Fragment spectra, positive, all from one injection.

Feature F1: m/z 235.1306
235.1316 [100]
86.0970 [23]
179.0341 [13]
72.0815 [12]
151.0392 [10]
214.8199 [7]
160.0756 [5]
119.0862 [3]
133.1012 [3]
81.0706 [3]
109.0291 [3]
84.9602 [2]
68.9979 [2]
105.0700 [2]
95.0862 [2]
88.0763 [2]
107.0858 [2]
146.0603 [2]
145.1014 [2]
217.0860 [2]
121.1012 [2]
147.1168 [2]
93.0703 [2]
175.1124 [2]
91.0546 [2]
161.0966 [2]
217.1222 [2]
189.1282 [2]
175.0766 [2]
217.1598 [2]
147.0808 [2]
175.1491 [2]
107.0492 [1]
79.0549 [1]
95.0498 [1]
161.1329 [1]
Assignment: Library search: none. Formula: undetermined. Small ions: 121.1012 C9H13+, 107.0858 C8H11+, 95.0862 C7H11+, 95.0498 C6H7O+, 93.0703 C7H9+, 88.0763 C4H10NO+, 86.0970 C5H12N+, 81.0706 C6H9+, 79.0549 C6H7+, 72.0815 C4H10N+. Often a marker: 86.0970 (leucine or isoleucine immonium); isomers are possible. The spectrum may be mixed. Retention time: 5.8 min. CE 40.

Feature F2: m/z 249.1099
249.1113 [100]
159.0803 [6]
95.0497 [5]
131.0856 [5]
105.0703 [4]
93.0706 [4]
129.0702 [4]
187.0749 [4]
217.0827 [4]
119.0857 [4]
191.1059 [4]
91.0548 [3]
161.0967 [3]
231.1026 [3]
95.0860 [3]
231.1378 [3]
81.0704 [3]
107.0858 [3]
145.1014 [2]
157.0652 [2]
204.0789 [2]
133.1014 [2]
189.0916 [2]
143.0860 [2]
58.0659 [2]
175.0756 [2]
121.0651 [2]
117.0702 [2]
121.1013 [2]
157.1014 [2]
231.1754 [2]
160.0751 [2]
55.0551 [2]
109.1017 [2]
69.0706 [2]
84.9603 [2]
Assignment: Best ion formula, uncertain: C12H18NaO4+. (p = 0.57) The spectrum may be mixed. Retention time: 5.8 min. CE 40.
Peak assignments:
m/z 55.0551 C4H7+ (loss of C8H11NaO4)
m/z 69.0706 C5H9+ (loss of C7H9NaO4)
m/z 81.0704 C6H9+ (loss of C6H9NaO4)
m/z 91.0548 C7H7+ (loss of C5H11NaO4)
m/z 93.0706 C7H9+ (loss of C5H9NaO4)
m/z 95.0497 C6H7O+ (loss of C6H11NaO3)
m/z 95.0860 C7H11+ (loss of C5H7NaO4)
m/z 105.0703 C8H9+ (loss of C4H9NaO4)
m/z 107.0858 C8H11+ (loss of C4H7NaO4)
m/z 109.1017 C8H13+ (loss of C4H5NaO4)
m/z 117.0702 C9H9+ (loss of C3H9NaO4)
m/z 119.0857 C9H11+ (loss of C3H7NaO4)
m/z 121.0651 C8H9O+ (loss of C4H9NaO3)
m/z 121.1013 C9H13+ (loss of C3H5NaO4)
m/z 129.0702 C10H9+ (loss of C2H9NaO4)
m/z 131.0856 C10H11+ (loss of C2H7NaO4)
m/z 133.1014 C10H13+ (loss of C2H5NaO4)
m/z 143.0860 C11H11+ (loss of CH7NaO4)
m/z 145.1014 C11H13+ (loss of CH5NaO4)
m/z 157.0652 C11H9O+ (loss of CH9NaO3)
m/z 157.1014 C12H13+ (loss of H5NaO4)
m/z 159.0803 C11H11O+ (loss of CH7NaO3)
m/z 161.0967 C11H13O+ (loss of CH5NaO3)
m/z 175.0756 C11H11O2+ (loss of CH7NaO2)
m/z 189.0916 C12H13O2+ (loss of H5NaO2)
m/z 249.1113 C12H18NaO4+ (precursor)

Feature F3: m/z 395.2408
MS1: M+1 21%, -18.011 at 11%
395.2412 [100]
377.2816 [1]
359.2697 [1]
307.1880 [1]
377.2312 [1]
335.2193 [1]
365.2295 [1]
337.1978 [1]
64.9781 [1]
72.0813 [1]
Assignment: Best ion formula, uncertain: C20H36NaO6+. Retention time: 5.8 min. CE 40.

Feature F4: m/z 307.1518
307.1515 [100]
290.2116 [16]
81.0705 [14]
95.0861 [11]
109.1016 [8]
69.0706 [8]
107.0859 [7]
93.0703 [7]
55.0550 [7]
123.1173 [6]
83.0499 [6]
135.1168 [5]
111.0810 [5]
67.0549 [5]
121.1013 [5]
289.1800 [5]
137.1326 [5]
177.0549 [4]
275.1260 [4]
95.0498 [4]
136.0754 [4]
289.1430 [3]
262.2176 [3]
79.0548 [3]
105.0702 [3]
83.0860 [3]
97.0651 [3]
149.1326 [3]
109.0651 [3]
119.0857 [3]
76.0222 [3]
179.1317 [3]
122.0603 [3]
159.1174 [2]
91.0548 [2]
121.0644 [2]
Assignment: Ion C15H24NaO5+, likely [M+Na]+ of C15H24O5; structure open. (p = 0.78) The spectrum may be mixed. Retention time: 5.8 min. CE 40.
Peak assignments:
m/z 55.0550 C4H7+
m/z 67.0549 C5H7+
m/z 69.0706 C5H9+
m/z 79.0548 C6H7+
m/z 81.0705 C6H9+
m/z 83.0499 C5H7O+
m/z 83.0860 C6H11+
m/z 91.0548 C7H7+
m/z 93.0703 C7H9+
m/z 95.0498 C6H7O+
m/z 95.0861 C7H11+
m/z 97.0651 C6H9O+
m/z 105.0702 C8H9+
m/z 107.0859 C8H11+
m/z 109.0651 C7H9O+ (loss of C8H15NaO4)
m/z 109.1016 C8H13+ (loss of C7H11NaO5)
m/z 111.0810 C7H11O+ (loss of C8H13NaO4)
m/z 119.0857 C9H11+ (loss of C6H13NaO5)
m/z 121.0644 C8H9O+ (loss of C7H15NaO4)
m/z 121.1013 C9H13+ (loss of C6H11NaO5)
m/z 123.1173 C9H15+ (loss of C6H9NaO5)
m/z 135.1168 C10H15+ (loss of C5H9NaO5)
m/z 137.1326 C10H17+ (loss of C5H7NaO5)
m/z 149.1326 C11H17+ (loss of C4H7NaO5)
m/z 159.1174 C12H15+ (loss of C3H9NaO5)
m/z 275.1260 C14H20NaO4+ (loss of CH4O)
m/z 289.1430 C15H22NaO4+ (loss of H2O)
m/z 307.1515 C15H24NaO5+ (precursor)

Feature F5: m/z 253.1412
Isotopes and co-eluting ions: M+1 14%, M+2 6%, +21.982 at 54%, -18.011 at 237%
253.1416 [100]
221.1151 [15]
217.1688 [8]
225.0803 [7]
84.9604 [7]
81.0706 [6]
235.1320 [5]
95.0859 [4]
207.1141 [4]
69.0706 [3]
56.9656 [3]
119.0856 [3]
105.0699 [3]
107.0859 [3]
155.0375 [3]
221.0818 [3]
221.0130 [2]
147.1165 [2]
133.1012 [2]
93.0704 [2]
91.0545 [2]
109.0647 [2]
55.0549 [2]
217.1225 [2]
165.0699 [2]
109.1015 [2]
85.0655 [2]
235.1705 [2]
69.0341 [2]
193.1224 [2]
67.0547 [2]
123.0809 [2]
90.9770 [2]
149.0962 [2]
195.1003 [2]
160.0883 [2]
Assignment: Ion C12H22NaO4+, likely [M+Na]+ of C12H22O4; structure open. This scan alone may not settle the call. (p = 0.80). Retention time: 5.8 min. CE 40.
Peak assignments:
m/z 55.0549 C4H7+ (loss of C8H15NaO4)
m/z 67.0547 C5H7+ (loss of C7H15NaO4)
m/z 69.0341 C4H5O+ (loss of C8H17NaO3)
m/z 69.0706 C5H9+ (loss of C7H13NaO4)
m/z 81.0706 C6H9+ (loss of C6H13NaO4)
m/z 85.0655 C5H9O+ (loss of C7H13NaO3)
m/z 91.0545 C7H7+ (loss of C5H15NaO4)
m/z 93.0704 C7H9+ (loss of C5H13NaO4)
m/z 95.0859 C7H11+ (loss of C5H11NaO4)
m/z 105.0699 C8H9+ (loss of C4H13NaO4)
m/z 107.0859 C8H11+ (loss of C4H11NaO4)
m/z 109.0647 C7H9O+ (loss of C5H13NaO3)
m/z 109.1015 C8H13+ (loss of C4H9NaO4)
m/z 119.0856 C9H11+ (loss of C3H11NaO4)
m/z 123.0809 C8H11O+ (loss of C4H11NaO3)
m/z 133.1012 C10H13+ (loss of C2H9NaO4)
m/z 147.1165 C11H15+ (loss of CH7NaO4)
m/z 149.0962 C10H13O+ (loss of C2H9NaO3)
m/z 193.1224 C12H17O2+ (loss of H5NaO2)
m/z 195.1003 C9H16NaO3+ (loss of C3H6O)
m/z 221.1151 C11H18NaO3+ (loss of CH4O)
m/z 235.1320 C12H20NaO3+ (loss of H2O)
m/z 253.1416 C12H22NaO4+ (precursor)

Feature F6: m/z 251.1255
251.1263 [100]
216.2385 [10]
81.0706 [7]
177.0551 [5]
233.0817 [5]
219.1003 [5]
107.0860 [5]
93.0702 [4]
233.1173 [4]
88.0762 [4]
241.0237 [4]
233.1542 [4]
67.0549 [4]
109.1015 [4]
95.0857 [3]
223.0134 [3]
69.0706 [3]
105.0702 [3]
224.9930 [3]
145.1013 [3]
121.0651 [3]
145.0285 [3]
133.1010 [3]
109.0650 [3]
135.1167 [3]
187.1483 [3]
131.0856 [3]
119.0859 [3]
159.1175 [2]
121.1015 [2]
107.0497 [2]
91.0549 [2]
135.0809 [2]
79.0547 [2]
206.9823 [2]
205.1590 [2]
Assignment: Best ion formula, uncertain: C12H20NaO4+. Another ion of the same compound would help confirm this. (p = 0.83) The spectrum may be mixed. Retention time: 5.8 min. CE 40.
Peak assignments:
m/z 67.0549 C5H7+ (loss of C7H13NaO4)
m/z 69.0706 C5H9+ (loss of C7H11NaO4)
m/z 79.0547 C6H7+ (loss of C6H13NaO4)
m/z 81.0706 C6H9+ (loss of C6H11NaO4)
m/z 91.0549 C7H7+ (loss of C5H13NaO4)
m/z 93.0702 C7H9+ (loss of C5H11NaO4)
m/z 95.0857 C7H11+ (loss of C5H9NaO4)
m/z 105.0702 C8H9+ (loss of C4H11NaO4)
m/z 107.0497 C7H7O+ (loss of C5H13NaO3)
m/z 107.0860 C8H11+ (loss of C4H9NaO4)
m/z 109.0650 C7H9O+ (loss of C5H11NaO3)
m/z 109.1015 C8H13+ (loss of C4H7NaO4)
m/z 119.0859 C9H11+ (loss of C3H9NaO4)
m/z 121.0651 C8H9O+ (loss of C4H11NaO3)
m/z 121.1015 C9H13+ (loss of C3H7NaO4)
m/z 131.0856 C10H11+ (loss of C2H9NaO4)
m/z 133.1010 C10H13+ (loss of C2H7NaO4)
m/z 135.0809 C9H11O+ (loss of C3H9NaO3)
m/z 135.1167 C10H15+ (loss of C2H5NaO4)
m/z 145.1013 C11H13+ (loss of CH7NaO4)
m/z 159.1175 C12H15+ (loss of H5NaO4)
m/z 219.1003 C11H16NaO3+ (loss of CH4O)
m/z 251.1263 C12H20NaO4+ (precursor)

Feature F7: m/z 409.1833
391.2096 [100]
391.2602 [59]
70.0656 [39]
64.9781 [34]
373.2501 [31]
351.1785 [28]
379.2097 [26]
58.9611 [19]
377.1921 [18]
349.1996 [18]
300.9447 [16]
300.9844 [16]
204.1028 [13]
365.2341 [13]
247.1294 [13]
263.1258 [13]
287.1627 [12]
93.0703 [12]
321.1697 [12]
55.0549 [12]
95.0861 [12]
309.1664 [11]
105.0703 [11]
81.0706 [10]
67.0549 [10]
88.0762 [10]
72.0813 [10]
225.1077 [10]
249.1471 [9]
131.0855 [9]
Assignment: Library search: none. Formula: undetermined. Small ions: 131.0855 C10H11+, 105.0703 C8H9+, 95.0861 C7H11+, 93.0703 C7H9+, 88.0762 C4H10NO+, 81.0706 C6H9+, 72.0813 C4H10N+, 70.0656 C4H8N+, 67.0549 C5H7+, 55.0549 C4H7+. Often a marker: 70.0656 (proline immonium); isomers are possible. The spectrum may be mixed. Retention time: 5.8 min. CE 40.

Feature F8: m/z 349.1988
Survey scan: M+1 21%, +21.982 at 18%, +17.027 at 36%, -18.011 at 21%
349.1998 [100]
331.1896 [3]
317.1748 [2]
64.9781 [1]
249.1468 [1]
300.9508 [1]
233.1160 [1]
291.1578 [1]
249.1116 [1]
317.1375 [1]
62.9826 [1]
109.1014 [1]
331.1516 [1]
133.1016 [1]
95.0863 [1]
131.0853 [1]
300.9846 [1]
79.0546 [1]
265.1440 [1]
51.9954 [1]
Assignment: Best ion formula, uncertain: C18H30NaO5+. (p = 0.70). Retention time: 5.8 min. CE 40.
Peak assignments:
m/z 51.9954 C3O+•
m/z 79.0546 C6H7+
m/z 95.0863 C7H11+
m/z 109.1014 C8H13+
m/z 131.0853 C10H11+
m/z 133.1016 C10H13+
m/z 233.1160 C12H18NaO3+ (loss of C6H12O2)
m/z 249.1468 C13H22NaO3+ (loss of C5H8O2)
m/z 265.1440 C15H21O4+ (loss of C3H9NaO)
m/z 291.1578 C15H24NaO4+ (loss of C3H6O)
m/z 331.1896 C18H28NaO4+ (loss of H2O)
m/z 349.1998 C18H30NaO5+ (precursor)

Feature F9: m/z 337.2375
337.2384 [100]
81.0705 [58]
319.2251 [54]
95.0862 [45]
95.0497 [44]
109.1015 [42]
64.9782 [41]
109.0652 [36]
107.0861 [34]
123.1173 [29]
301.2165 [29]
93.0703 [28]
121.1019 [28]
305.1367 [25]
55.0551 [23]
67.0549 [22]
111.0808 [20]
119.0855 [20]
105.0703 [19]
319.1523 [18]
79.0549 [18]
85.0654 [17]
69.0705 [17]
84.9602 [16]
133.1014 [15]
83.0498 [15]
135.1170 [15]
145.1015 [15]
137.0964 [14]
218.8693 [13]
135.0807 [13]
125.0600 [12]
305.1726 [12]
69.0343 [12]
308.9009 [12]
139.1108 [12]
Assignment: Ion C20H33O4+, likely [M+H]+ of C20H32O4; structure open. (p = 0.75) The spectrum may be mixed. Retention time: 5.8 min. CE 40.
Peak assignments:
m/z 55.0551 C4H7+
m/z 67.0549 C5H7+
m/z 69.0343 C4H5O+
m/z 69.0705 C5H9+
m/z 79.0549 C6H7+
m/z 81.0705 C6H9+
m/z 83.0498 C5H7O+
m/z 85.0654 C5H9O+
m/z 93.0703 C7H9+
m/z 95.0497 C6H7O+
m/z 95.0862 C7H11+
m/z 105.0703 C8H9+
m/z 107.0861 C8H11+
m/z 109.0652 C7H9O+
m/z 109.1015 C8H13+
m/z 111.0808 C7H11O+
m/z 119.0855 C9H11+
m/z 121.1019 C9H13+
m/z 123.1173 C9H15+
m/z 125.0600 C7H9O2+
m/z 133.1014 C10H13+
m/z 135.0807 C9H11O+
m/z 135.1170 C10H15+
m/z 137.0964 C9H13O+
m/z 145.1015 C11H13+ (loss of C9H20O4)
m/z 301.2165 C20H29O2+ (loss of 2 H2O)
m/z 337.2384 C20H33O4+ (precursor)

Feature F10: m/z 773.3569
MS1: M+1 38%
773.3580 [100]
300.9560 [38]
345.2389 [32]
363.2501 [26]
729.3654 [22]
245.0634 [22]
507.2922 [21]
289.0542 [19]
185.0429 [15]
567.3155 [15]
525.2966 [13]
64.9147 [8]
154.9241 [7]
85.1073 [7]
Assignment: Ion C35H58NaO17+, likely [M+Na]+ of C35H58O17; structure open. (p = 0.70). Retention time: 5.9 min. CE 40.
Peak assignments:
m/z 185.0429 C6H10NaO5+
m/z 245.0634 C8H14NaO7+
m/z 289.0542 C9H14NaO9+
m/z 363.2501 C20H36NaO4+
m/z 507.2922 C26H44NaO8+
m/z 729.3654 C34H58NaO15+ (loss of CO2)
m/z 773.3580 C35H58NaO17+ (precursor)

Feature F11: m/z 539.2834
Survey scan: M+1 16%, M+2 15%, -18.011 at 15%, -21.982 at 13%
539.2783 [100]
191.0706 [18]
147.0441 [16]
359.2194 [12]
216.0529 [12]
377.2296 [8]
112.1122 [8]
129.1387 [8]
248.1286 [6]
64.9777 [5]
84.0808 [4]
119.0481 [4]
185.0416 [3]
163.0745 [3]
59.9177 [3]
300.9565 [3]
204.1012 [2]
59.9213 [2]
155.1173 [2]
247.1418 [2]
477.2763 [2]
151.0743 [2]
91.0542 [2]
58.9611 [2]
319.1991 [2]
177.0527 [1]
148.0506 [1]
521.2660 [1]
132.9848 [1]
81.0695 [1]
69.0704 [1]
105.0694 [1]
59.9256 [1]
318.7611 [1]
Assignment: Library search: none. Formula: undetermined. Losses from the precursor: C6H12O6 to 359.2194. Small ions: 129.1387 C7H17N2+, 112.1122 C7H14N+, 105.0694 C8H9+, 91.0542 C7H7+, 84.0808 C5H10N+, 81.0695 C6H9+, 69.0704 C5H9+. Often a marker: 84.0808 (lysine or pipecolate immonium); isomers are possible. Retention time: 5.9 min. CE 40.

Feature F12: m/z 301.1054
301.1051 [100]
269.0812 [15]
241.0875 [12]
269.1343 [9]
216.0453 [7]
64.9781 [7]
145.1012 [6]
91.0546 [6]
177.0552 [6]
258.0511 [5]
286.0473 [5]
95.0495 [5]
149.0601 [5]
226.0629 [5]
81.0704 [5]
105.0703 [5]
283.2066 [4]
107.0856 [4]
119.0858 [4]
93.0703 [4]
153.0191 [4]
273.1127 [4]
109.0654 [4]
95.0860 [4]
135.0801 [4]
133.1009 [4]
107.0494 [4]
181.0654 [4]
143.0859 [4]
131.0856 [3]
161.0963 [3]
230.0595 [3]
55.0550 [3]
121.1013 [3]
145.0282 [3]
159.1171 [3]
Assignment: Best ion formula, uncertain: C15H18NaO5+. This scan alone may not settle the call. (p = 0.81) The spectrum may be mixed. Retention time: 5.9 min. CE 40.
Peak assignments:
m/z 55.0550 C4H7+
m/z 81.0704 C6H9+
m/z 91.0546 C7H7+
m/z 93.0703 C7H9+
m/z 95.0495 C6H7O+
m/z 95.0860 C7H11+
m/z 105.0703 C8H9+ (loss of C7H9NaO5)
m/z 107.0494 C7H7O+ (loss of C8H11NaO4)
m/z 107.0856 C8H11+ (loss of C7H7NaO5)
m/z 109.0654 C7H9O+ (loss of C8H9NaO4)
m/z 119.0858 C9H11+ (loss of C6H7NaO5)
m/z 121.1013 C9H13+ (loss of C6H5NaO5)
m/z 131.0856 C10H11+ (loss of C5H7NaO5)
m/z 133.1009 C10H13+ (loss of C5H5NaO5)
m/z 135.0801 C9H11O+ (loss of C6H7NaO4)
m/z 143.0859 C11H11+ (loss of C4H7NaO5)
m/z 145.0282 C9H5O2+ (loss of C6H13NaO3)
m/z 145.1012 C11H13+ (loss of C4H5NaO5)
m/z 149.0601 C9H9O2+ (loss of C6H9NaO3)
m/z 153.0191 C7H5O4+ (loss of C8H13NaO)
m/z 159.1171 C12H15+ (loss of C3H3NaO5)
m/z 161.0963 C11H13O+ (loss of C4H5NaO4)
m/z 177.0552 C10H9O3+ (loss of C5H9NaO2)
m/z 181.0654 C13H9O+ (loss of C2H9NaO4)
m/z 241.0875 C15H13O3+ (loss of H5NaO2)
m/z 258.0511 C12H11NaO5+•
m/z 301.1051 C15H18NaO5+ (precursor)

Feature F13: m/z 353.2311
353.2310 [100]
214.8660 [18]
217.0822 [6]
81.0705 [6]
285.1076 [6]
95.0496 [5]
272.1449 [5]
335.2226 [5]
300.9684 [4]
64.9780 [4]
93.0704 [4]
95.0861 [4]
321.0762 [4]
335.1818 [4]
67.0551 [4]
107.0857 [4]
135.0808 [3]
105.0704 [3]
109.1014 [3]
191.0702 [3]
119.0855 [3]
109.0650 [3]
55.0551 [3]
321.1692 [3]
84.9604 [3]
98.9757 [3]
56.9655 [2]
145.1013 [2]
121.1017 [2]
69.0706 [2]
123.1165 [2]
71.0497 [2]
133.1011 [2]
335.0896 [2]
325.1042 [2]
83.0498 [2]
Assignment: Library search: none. Formula: undetermined. Small ions: 145.1013 C11H13+, 135.0808 C9H11O+, 133.1011 C10H13+, 123.1165 C9H15+, 121.1017 C9H13+, 119.0855 C9H11+, 109.1014 C8H13+, 109.0650 C7H9O+, 107.0857 C8H11+, 105.0704 C8H9+, 95.0861 C7H11+, 95.0496 C6H7O+, 93.0704 C7H9+, 83.0498 C5H7O+, 81.0705 C6H9+, 71.0497 C4H7O+, 69.0706 C5H9+, 67.0551 C5H7+, 55.0551 C4H7+. The spectrum may be mixed. Retention time: 5.9 min. CE 40.

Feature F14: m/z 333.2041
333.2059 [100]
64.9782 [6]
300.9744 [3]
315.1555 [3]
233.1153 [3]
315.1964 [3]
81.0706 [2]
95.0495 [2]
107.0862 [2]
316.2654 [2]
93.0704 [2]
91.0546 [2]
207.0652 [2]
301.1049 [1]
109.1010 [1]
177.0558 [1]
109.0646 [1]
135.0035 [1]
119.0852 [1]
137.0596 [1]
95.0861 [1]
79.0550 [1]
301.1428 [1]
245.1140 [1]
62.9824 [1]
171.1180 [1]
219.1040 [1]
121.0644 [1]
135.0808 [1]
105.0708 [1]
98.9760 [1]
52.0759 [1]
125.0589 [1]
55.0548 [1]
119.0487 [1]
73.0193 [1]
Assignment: Composition C18H30NaO4+; not identified further. This scan alone may not settle the call. The spectrum may be mixed. Retention time: 5.9 min. CE 40.

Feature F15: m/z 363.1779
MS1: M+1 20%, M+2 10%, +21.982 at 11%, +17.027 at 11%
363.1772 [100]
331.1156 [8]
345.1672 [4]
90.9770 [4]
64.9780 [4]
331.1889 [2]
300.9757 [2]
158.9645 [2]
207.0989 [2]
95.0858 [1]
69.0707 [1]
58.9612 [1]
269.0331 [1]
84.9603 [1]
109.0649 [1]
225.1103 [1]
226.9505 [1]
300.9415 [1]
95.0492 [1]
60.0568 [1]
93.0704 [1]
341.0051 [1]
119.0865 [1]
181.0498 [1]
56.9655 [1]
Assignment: Best ion formula, uncertain: C18H28NaO6+. Retention time: 5.9 min. CE 40.

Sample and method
Source: Triticum aestivum
Instrument: Thermo Q Exactive HF-X Orbitrap
Extract: 80% methanol
Strain: Zhengmai 7698
Method: positive polarity, C18
Material: grain
Run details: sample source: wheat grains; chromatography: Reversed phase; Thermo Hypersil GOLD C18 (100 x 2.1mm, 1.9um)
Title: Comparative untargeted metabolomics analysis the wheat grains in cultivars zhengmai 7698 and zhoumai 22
